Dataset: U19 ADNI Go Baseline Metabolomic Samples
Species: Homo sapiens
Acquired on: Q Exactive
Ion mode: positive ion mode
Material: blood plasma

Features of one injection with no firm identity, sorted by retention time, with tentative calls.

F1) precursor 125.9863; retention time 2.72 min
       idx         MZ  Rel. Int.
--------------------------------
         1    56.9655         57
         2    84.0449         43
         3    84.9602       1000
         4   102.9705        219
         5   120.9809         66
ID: Likely calcium adduct ion: CaC3H4NO2+.

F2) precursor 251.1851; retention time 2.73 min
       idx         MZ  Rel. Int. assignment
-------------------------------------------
         1    57.0343         78   C3H5O+
         2    59.0499       1000   C3H7O+
         3    80.9485        106
         4   117.0911        195 C6H13O2+
ID: Tentatively Tetrapropylene glycol, CC(O)COC(C)COC(C)COC(C)CO (C12H26O5, [M+H]+). Likely class: Organooxygen compounds.
Chance of each structure for C12H26O5 [M+H]+: Tetrapropylene glycol, CC(O)COC(C)COC(C)COC(C)CO, p=0.51; CC(O)COC(C)COCC(C)OCC(C)O, p=0.06; 1-[2-[2-(2-hydroxypropoxy)propoxy]propoxy]propan-2-ol, CC(O)COCC(C)OCC(C)OCC(C)O, p=0.05; CC(O)COCC(C)OC(C)COCC(C)O, p=0.05; 3-[3-[3-(3-hydroxypropoxy)propoxy]propoxy]propan-1-ol, OCCCOCCCOCCCOCCCO, p=0.05; other, p=0.28

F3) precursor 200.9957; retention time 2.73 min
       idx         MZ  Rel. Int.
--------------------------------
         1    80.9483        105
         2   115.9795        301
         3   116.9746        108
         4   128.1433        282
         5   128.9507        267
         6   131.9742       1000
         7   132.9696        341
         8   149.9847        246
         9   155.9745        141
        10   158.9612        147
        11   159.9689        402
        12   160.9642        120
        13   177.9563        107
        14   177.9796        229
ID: Likely inorganic or metal-containing ion.

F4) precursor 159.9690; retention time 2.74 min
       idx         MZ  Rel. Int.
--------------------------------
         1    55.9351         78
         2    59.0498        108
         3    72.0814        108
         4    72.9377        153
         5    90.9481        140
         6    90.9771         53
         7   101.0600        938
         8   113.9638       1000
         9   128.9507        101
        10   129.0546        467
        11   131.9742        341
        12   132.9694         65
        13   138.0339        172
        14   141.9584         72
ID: Likely inorganic or metal-containing ion.

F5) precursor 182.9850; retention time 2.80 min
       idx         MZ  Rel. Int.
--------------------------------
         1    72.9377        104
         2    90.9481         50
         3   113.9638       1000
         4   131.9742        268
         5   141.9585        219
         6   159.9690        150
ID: Likely inorganic or metal-containing ion.

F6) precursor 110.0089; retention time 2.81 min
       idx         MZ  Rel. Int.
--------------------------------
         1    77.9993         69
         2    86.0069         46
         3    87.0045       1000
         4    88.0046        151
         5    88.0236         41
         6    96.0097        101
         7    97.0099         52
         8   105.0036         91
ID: Likely magnesium adduct ion: MgC3H4NO2+.

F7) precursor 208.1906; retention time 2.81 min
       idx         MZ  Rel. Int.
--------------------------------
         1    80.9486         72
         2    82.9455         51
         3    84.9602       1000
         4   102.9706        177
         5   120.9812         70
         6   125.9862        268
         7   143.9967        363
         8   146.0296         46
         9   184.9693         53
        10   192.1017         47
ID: Tentative composition C10H26NO3+. The call may need more than this one scan. Some main peaks are unassigned, so the spectrum may be mixed.

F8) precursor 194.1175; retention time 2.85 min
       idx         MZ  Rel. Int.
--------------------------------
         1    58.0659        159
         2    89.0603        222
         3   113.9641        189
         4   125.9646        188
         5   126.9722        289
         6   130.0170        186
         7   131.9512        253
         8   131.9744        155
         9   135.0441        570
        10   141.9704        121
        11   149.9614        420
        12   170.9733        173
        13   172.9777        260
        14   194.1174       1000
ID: Composition C11H16NO2+; not identified further. A better scan would help confirm this. Some main peaks are unassigned, so the spectrum may be mixed.

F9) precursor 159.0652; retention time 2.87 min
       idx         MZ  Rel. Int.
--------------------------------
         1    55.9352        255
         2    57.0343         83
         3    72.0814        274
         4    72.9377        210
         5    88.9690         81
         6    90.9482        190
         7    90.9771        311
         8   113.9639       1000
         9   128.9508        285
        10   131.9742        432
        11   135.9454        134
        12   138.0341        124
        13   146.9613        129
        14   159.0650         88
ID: Tentative composition C7H11O4+. May be an in-source fragment. Some main peaks are unassigned, so the spectrum may be mixed.

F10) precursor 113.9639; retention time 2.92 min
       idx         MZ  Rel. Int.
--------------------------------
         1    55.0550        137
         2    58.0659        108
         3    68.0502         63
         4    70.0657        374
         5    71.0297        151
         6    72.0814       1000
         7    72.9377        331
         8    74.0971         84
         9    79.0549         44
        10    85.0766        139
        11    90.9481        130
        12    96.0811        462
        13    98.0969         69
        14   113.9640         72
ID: No confident formula. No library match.

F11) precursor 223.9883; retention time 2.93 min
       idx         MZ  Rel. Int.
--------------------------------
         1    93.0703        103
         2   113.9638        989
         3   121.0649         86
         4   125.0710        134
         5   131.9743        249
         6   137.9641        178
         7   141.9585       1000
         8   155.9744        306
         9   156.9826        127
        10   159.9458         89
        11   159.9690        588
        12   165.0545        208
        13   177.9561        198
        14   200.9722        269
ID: Likely inorganic or metal-containing ion.

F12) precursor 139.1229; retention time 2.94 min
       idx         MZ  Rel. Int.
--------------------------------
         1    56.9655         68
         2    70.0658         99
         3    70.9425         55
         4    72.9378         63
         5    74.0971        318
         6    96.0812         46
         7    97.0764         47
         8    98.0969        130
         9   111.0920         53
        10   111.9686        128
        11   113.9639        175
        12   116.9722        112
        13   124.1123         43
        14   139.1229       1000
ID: Tentative composition C8H15N2+. The call may need more than this one scan.

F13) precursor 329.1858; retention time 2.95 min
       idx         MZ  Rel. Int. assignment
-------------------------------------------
         1    71.0120         64  C3H3O2+
         2    80.9463         97
         3    80.9486        298
         4    90.9771        150
         5   118.0163         73
         6   140.0092         71
         7   142.1117         72
         8   182.1434         69
         9   184.1129        168 C13H14N+
        10   210.1083         81
        11   260.8918         70
        12   264.8734         94
        13   285.1956       1000 C18H25N2O+
        14   286.2001        259
ID: Ion C19H25N2O3+, likely [M+H]+ of C19H24N2O3; structure open.

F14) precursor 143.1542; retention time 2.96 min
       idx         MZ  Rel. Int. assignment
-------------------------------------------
         1    72.0814        252  C4H10N+
         2    84.9602        710
         3    85.0765         93  C4H9N2+
         4    98.0967         49  C6H12N+
         5   100.1124        849  C6H14N+
         6   101.1157         59
         7   102.9706        159
         8   103.9558         42
         9   114.1153       1000
        10   115.1187         86
        11   120.0237        248
        12   120.9810         43
        13   121.9662        188
        14   143.1541        202 precursor
ID: Ion C8H19N2+, likely [M+H]+ of C8H18N2; structure open.

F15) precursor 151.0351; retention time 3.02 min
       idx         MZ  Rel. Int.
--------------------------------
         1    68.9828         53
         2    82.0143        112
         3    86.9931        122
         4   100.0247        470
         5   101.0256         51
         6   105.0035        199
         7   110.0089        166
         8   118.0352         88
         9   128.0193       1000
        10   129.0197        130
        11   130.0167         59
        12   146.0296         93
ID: Likely magnesium adduct ion: MgC5H7N2O2+.

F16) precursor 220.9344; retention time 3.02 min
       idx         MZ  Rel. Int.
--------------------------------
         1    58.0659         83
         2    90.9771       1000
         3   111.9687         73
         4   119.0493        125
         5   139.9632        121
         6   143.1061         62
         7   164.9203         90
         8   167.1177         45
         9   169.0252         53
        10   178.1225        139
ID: Likely inorganic or metal-containing ion.

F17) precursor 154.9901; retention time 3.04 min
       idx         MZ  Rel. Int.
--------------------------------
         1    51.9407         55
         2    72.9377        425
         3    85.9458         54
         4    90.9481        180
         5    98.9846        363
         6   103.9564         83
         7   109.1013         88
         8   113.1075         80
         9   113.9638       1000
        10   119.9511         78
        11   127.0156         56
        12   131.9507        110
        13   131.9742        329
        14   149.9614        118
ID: Likely inorganic or metal-containing ion.

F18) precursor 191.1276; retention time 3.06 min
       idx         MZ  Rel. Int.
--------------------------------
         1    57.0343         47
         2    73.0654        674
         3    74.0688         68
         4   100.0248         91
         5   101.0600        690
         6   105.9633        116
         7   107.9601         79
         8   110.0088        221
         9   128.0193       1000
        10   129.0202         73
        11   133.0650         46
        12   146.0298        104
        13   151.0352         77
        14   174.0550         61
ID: Ion C9H19O4+, likely [M+H]+ of C9H18O4; structure open. Some main peaks are unassigned, so the spectrum may be mixed.

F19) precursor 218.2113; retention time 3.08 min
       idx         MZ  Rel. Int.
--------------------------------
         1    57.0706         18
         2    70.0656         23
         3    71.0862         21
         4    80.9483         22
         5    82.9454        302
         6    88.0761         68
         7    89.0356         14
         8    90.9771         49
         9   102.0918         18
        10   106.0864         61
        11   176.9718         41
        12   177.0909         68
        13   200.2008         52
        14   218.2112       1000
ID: Composition C12H28NO2+; not identified further.

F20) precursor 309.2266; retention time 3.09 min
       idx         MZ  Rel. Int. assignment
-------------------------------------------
         1    57.0343         53   C3H5O+
         2    59.0499       1000   C3H7O+
         3    60.0341         42
         4    80.9484        109
         5    90.9771         90
         6   106.9508         89
         7   117.0912        217 C6H13O2+
         8   151.0964         42 C6H15O4+
         9   164.9203        116
        10   184.8881         45
        11   227.8496         49
ID: Tentatively PPG (5), CC(O)COC(C)COC(C)COC(C)COC(C)CO (C15H32O6, [M+H]+). Likely class: Organooxygen compounds. A better scan would help confirm this.
Chance of each structure for C15H32O6 [M+H]+: PPG (5), CC(O)COC(C)COC(C)COC(C)COC(C)CO, p=0.52; CC(O)COC(C)COCC(C)OCC(C)OCC(C)O, p=0.06; other, p=0.42

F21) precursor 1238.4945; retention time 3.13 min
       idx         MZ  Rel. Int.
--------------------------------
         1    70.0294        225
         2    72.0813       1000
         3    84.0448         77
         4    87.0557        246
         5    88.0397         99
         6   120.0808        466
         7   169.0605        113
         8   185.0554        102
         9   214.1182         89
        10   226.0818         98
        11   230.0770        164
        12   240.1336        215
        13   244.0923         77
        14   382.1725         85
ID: Fragments with one fitting formula: 169.0605 C7H9N2O3+, 120.0808 C8H10N+, 88.0397 C3H6NO2+, 87.0557 C3H7N2O+, 84.0448 C4H6NO+, 72.0813 C4H10N+, 70.0294 C3H4NO+. Often a marker: 120.0808 (phenylalanine immonium); isomers are possible. No confident formula. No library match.

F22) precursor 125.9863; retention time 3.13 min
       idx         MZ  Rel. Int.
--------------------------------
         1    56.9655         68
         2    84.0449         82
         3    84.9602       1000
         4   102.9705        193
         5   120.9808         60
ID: Likely calcium adduct ion: CaC3H4NO2+.

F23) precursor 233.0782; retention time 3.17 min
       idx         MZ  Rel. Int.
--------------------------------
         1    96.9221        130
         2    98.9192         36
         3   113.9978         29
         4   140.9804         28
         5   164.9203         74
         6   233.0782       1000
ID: Likely inorganic or metal-containing ion. A better scan would help confirm this.

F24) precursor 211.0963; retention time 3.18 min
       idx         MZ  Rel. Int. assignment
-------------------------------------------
         1    80.9484         98
         2    82.9454         43
         3   105.0338        492 C7H5O+ benzoyl
         4   105.0702         43    C8H9+
         5   107.0858         80   C8H11+
         6   149.0596       1000 C9H9O2+ (*CCOC(=O)c1ccccc1)
         7   150.0629        111
         8   175.1480         41
ID: Likely 2-(2-Hydroxyethoxy)ethyl benzoate, O=C(OCCOCCO)c1ccccc1 (C11H14O4, [M+H]+).
Chance of each structure for C11H14O4 [M+H]+: 2-(2-Hydroxyethoxy)ethyl benzoate, O=C(OCCOCCO)c1ccccc1, p=0.73; other, p=0.27

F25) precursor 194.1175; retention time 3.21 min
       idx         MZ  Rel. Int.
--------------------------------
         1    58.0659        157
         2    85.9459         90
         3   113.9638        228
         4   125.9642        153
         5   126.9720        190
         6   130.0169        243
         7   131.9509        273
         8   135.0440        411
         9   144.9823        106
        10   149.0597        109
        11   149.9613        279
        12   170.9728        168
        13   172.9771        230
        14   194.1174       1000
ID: Composition C11H16NO2+; not identified further. A better scan would help confirm this. Some main peaks are unassigned, so the spectrum may be mixed.

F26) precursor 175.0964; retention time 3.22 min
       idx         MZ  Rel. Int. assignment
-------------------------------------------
         1    55.0550        248    C4H7+
         2    73.0654        137   C4H9O+
         3    83.0496        197   C5H7O+
         4    97.0652        117   C6H9O+
         5   111.0443        914  C6H7O2+
         6   112.0475         50
         7   115.0755       1000 C6H11O2+ (*CCCCC(=O)OC)
         8   116.0789         59
         9   129.0546        460  C6H9O3+
        10   143.0701        333 C7H11O3+
        11   144.0735         57
        12   161.0806        245 C7H13O4+
ID: Likely Dimethyl adipate, COC(=O)CCCCC(=O)OC (C8H14O4, [M+H]+). Likely class: Fatty Acyls.
Chance of each structure for C8H14O4 [M+H]+: Dimethyl adipate, COC(=O)CCCCC(=O)OC, p=0.77; other, p=0.23

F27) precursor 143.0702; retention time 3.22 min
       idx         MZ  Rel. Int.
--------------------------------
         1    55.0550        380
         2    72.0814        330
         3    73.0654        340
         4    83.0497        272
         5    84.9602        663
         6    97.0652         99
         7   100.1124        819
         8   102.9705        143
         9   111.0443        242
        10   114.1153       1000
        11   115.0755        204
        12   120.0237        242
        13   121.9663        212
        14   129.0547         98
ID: Composition C7H11O3+; not identified further. May be an in-source fragment. Some main peaks are unassigned, so the spectrum may be mixed.

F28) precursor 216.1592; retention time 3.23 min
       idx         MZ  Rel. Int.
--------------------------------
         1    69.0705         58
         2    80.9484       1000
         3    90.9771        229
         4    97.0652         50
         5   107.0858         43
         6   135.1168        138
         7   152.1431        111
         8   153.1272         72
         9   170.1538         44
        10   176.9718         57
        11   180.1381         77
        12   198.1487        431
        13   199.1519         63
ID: Composition C11H22NO3+; not identified further. Some main peaks are unassigned, so the spectrum may be mixed.

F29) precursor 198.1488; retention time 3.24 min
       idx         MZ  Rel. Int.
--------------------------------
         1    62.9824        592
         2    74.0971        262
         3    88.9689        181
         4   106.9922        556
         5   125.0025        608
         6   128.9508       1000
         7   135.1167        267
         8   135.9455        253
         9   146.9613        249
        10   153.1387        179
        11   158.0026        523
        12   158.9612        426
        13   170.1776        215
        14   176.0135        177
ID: Tentative composition C11H20NO2+. A better scan would help confirm this. Some main peaks are unassigned, so the spectrum may be mixed.
